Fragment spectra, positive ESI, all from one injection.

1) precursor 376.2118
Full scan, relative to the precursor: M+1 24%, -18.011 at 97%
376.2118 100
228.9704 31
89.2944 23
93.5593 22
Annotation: Ion formula probably C21H30NO5+. A better scan would help confirm this. Observed at 1307 s. Collision energy 23.

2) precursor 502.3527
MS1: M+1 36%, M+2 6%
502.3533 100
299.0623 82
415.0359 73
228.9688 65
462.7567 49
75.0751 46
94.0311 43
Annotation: Likely siloxane background ion. Observed at 1307 s. Collision energy 23.

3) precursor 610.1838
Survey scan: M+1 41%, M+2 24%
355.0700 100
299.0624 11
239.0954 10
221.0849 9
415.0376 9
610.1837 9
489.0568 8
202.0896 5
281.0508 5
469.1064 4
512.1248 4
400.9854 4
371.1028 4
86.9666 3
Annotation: Likely siloxane background ion. Observed at 1307 s. Collision energy 23.

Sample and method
Source: Homo sapiens
Acquired on: Thermo Orbitrap Exploris 240
Study design: Human fibroblasts were infected with HCMV or mock-infected and fed a deuterium-labeled LPC(17:0) tracer or ethanol vehicle. Lipids were extracted at 24, 48 and 72 hours post infection to measure PC synthesis via the Lands cycle.
Preparation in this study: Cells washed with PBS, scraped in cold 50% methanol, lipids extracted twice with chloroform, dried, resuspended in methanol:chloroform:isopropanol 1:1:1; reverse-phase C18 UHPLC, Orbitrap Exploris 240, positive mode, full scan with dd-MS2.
Strain: HFF-hTERT fibroblasts
Treatment: HCMV infection (TB40/E-GFP)
Material: cultured fibroblast cells
Time: 72 hours post infection
Dataset: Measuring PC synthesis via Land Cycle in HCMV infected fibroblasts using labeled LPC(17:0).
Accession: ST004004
